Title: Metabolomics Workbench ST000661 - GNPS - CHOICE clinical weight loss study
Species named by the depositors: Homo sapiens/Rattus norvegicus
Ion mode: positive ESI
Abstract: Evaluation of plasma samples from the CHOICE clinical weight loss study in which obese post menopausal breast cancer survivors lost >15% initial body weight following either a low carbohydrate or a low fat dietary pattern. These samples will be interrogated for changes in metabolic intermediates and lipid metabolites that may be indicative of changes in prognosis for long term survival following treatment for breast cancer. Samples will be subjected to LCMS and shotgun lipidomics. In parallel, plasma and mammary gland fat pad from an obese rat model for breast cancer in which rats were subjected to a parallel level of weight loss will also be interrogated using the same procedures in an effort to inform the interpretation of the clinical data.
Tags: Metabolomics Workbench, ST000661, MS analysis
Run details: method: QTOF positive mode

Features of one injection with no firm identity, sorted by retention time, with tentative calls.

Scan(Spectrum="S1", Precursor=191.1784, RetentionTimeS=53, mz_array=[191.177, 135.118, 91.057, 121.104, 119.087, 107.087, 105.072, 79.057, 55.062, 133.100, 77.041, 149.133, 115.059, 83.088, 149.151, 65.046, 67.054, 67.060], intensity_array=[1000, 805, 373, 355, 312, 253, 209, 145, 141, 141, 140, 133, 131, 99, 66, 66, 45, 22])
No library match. No formula scored well. Precursor loses C3H6 to 149.133. Fragments with one fitting formula: 149.133 C11H17+, 135.118 C10H15+, 67.054 C5H7+.

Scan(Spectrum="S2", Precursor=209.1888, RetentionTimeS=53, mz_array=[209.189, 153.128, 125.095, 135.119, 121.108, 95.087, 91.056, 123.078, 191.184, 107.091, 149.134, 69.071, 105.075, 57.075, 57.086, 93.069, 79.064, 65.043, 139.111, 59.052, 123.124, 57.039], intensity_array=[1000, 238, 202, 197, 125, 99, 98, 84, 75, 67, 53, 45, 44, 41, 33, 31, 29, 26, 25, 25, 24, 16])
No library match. No formula scored well. Precursor loses C4H8 to 153.128. Fragments with one fitting formula: 153.128 C10H17O+, 93.069 C7H9+, 69.071 C5H9+.

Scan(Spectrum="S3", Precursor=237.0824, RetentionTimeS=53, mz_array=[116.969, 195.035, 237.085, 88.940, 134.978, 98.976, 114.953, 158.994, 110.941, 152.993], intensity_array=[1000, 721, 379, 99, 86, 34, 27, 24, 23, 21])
Probably not a sample metabolite as such: calcium adduct ion, CaC8H21O3S+.

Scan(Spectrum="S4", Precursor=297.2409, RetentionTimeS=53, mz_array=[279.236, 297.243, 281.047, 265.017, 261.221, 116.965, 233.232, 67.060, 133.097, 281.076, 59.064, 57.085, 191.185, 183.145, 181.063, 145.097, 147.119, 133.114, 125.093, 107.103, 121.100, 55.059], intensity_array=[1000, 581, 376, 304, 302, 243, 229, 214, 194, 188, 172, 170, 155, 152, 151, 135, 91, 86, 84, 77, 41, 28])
Ion C18H33O3+, likely [M+H]+ of C18H32O3; structure open. Some main peaks are unassigned, so the spectrum may be mixed.

Scan(Spectrum="S5", Precursor=288.2532, RetentionTimeS=56, mz_array=[288.252, 106.087, 227.200, 88.078, 270.244, 135.115, 153.126, 191.179, 70.069, 95.086, 253.217, 209.192, 57.074, 217.199, 69.074, 109.103, 71.089, 151.058, 151.153, 81.071, 271.127, 226.214], intensity_array=[1000, 399, 322, 166, 118, 109, 90, 78, 57, 51, 45, 43, 37, 32, 29, 24, 23, 21, 21, 20, 20, 19], label=["C16H34NO3+ precursor", "", "C14H27O2+", "", "C16H32NO2+", "", "", "C14H23+", "", "C7H11+", "C16H29O2+", "", "", "", "", "", "", "", "", "", "", ""])
Composition C16H34NO3+; not identified further. A better scan would help confirm this.

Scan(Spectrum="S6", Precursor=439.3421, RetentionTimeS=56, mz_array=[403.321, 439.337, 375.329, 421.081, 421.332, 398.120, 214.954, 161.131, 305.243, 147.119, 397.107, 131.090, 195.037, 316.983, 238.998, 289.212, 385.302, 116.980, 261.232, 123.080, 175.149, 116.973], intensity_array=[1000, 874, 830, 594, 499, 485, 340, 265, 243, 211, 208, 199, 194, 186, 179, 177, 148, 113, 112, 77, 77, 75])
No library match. No formula scored well. Precursor loses H2O to 421.332, CH2O2 + H2O to 375.329.

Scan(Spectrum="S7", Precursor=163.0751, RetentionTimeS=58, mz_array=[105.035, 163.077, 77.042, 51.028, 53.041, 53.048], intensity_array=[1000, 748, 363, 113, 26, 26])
Composition C10H11O2+; not identified further. A better scan would help confirm this.

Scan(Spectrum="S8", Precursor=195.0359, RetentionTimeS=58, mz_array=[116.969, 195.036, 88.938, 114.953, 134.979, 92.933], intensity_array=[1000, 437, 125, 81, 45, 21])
Likely inorganic or metal-containing ion.

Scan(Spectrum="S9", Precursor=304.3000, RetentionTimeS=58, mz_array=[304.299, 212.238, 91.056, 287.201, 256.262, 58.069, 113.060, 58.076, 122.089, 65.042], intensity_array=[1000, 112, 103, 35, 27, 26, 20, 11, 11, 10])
Composition C21H38N+; not identified further. A better scan would help confirm this.

Scan(Spectrum="S10", Precursor=360.1801, RetentionTimeS=58, mz_array=[163.076, 105.034, 343.154, 360.180], intensity_array=[1000, 219, 175, 30], label=["C10H11O2+", "C7H5O+", "C20H23O5+", "C20H26NO5+ precursor"])
[M+NH4]+ of C20H22O5; a weak lead is Di(propylene glycol) dibenzoate, CC(COCC(C)OC(=O)c1ccccc1)OC(=O)c1ccccc1 or something close to it.
Structure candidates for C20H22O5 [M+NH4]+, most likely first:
Di(propylene glycol) dibenzoate, CC(COCC(C)OC(=O)c1ccccc1)OC(=O)c1ccccc1 (0.29)
2-(2-benzoyloxypropoxy)propyl benzoate, CC(COC(=O)c1ccccc1)OCC(C)OC(=O)c1ccccc1 (0.10)
2-(1-benzoyloxypropan-2-yloxy)propyl benzoate, CC(COC(=O)c1ccccc1)OC(C)COC(=O)c1ccccc1 (0.08)
3-(3-benzoyloxypropoxy)propyl benzoate, O=C(OCCCOCCCOC(=O)c1ccccc1)c1ccccc1 (0.07)
other (0.46)

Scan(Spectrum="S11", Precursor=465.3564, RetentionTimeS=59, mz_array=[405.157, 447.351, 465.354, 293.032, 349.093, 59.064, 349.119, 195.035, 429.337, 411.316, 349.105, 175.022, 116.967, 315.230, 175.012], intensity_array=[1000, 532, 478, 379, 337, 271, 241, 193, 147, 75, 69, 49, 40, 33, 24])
Best ion formula, uncertain: C28H49O5+. A better scan would help confirm this. Some main peaks are unassigned, so the spectrum may be mixed.

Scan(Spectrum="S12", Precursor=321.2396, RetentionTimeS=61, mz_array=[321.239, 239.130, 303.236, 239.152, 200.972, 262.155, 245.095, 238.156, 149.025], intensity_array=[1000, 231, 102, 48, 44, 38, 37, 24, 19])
Best ion formula, uncertain: C18H34NaO3+. Another ion of the same compound would help confirm this.

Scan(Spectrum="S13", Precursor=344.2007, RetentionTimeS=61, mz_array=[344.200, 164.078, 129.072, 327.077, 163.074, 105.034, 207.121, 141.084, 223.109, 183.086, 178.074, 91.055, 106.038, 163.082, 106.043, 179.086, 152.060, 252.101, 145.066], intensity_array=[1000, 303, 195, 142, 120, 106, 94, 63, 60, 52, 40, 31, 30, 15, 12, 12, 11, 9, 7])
Best ion formula, uncertain: C24H26NO+.

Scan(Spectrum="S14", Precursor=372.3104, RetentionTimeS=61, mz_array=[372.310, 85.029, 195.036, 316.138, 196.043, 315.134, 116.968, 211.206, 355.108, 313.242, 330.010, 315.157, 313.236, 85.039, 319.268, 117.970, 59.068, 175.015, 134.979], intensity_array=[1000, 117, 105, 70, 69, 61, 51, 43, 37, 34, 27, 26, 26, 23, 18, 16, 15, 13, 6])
Composition C21H42NO4+; not identified further.

Scan(Spectrum="S15", Precursor=542.3238, RetentionTimeS=62, mz_array=[542.323, 184.074, 524.317, 104.109, 86.096, 465.228, 358.224, 163.012, 124.999, 359.245], intensity_array=[1000, 312, 120, 55, 12, 12, 10, 9, 8, 7], label=["C28H49NO7P+ precursor", "C5H15NO4P+", "C28H47NO6P+", "", "", "", "", "", "", ""])
Probably LPC 20:5, C28H48NO7P, as [M+H]+.

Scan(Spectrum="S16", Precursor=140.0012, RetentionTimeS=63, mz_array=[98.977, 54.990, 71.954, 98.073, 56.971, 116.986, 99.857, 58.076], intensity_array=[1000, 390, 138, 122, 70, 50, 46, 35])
Likely inorganic or metal-containing ion.

Scan(Spectrum="S17", Precursor=299.2577, RetentionTimeS=63, mz_array=[281.248, 299.258, 263.235, 187.000, 81.072, 253.250, 130.941, 245.230, 55.058, 217.015, 238.995, 95.086, 83.087, 96.953, 216.949, 133.098, 161.135, 196.116, 243.064, 67.057, 109.102, 153.126], intensity_array=[1000, 282, 216, 172, 162, 153, 141, 120, 100, 92, 82, 74, 66, 57, 57, 55, 55, 54, 52, 51, 50, 48], label=["C18H33O2+", "C18H35O3+ precursor", "", "", "", "", "", "", "", "", "", "C7H11+", "", "", "", "", "", "", "", "", "C8H13+", ""])
Composition C18H35O3+; not identified further. A better scan would help confirm this.
Structure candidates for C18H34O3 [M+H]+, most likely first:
10-Oxooctadecanoic acid, CCCCCCCCC(=O)CCCCCCCCC(=O)O (0.17)
12-Oxooctadecanoic acid, CCCCCCC(=O)CCCCCCCCCCC(=O)O (0.09)
9-Oxooctadecanoic acid, CCCCCCCCCC(=O)CCCCCCCC(=O)O (0.04)
11-Oxooctadecanoic acid, CCCCCCCC(=O)CCCCCCCCCC(=O)O (0.03)
other (0.67)

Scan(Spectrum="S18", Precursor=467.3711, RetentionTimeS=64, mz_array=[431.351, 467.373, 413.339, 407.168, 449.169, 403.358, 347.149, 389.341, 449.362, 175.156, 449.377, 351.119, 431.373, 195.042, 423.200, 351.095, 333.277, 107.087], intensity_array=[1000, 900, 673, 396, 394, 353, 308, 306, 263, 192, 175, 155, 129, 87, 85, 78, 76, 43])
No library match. No formula scored well. Precursor loses H2O to 449.362, 2 H2O to 431.351, CH2O2 + H2O to 403.358.

Scan(Spectrum="S19", Precursor=610.3690, RetentionTimeS=65, mz_array=[610.375, 184.072, 416.215, 116.971, 575.453, 355.071, 195.029, 358.208], intensity_array=[1000, 445, 107, 75, 42, 33, 24, 16], label=["C29H57NO10P+ precursor", "C9H12O4+•", "", "", "", "", "C9H7O5+", ""])
Best ion formula, uncertain: C29H57NO10P+.

Scan(Spectrum="S20", Precursor=313.1432, RetentionTimeS=66, mz_array=[149.023, 91.057, 313.142, 205.088, 119.090, 254.163, 118.091, 65.054], intensity_array=[1000, 713, 289, 195, 59, 44, 30, 30], label=["C8H5O3+", "", "C19H21O4+ precursor", "", "", "", "", ""])
Likely Benzyl butyl phthalate, CCCCOC(=O)c1ccccc1C(=O)OCc1ccccc1 or a close isomer (C19H20O4, [M+H]+). Class: Benzene and substituted derivatives. A better scan would help confirm this.
Structure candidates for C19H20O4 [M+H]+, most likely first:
Benzyl butyl phthalate, CCCCOC(=O)c1ccccc1C(=O)OCc1ccccc1 (0.80)
other (0.20)

Scan(Spectrum="S21", Precursor=484.3979, RetentionTimeS=67, mz_array=[431.355, 449.361, 467.370, 403.357, 413.334, 161.129, 359.218, 466.118, 449.353, 403.338, 389.342, 187.149, 413.349, 189.163, 175.163, 163.146, 424.124, 279.231], intensity_array=[1000, 960, 888, 874, 490, 323, 268, 245, 240, 171, 168, 155, 144, 117, 112, 109, 58, 47], label=["C28H47O3+", "C28H49O4+", "", "C27H47O2+", "", "", "", "", "", "", "C26H45O2+", "C14H19+", "", "", "", "", "", "C18H31O2+"])
Ion C28H54NO5+, likely [M+NH4]+ of C28H50O5; structure open. A better scan would help confirm this.

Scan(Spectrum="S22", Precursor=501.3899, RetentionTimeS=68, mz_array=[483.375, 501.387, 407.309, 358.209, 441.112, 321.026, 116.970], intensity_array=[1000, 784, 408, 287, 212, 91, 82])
Best ion formula, uncertain: C32H53O4+. A better scan would help confirm this.
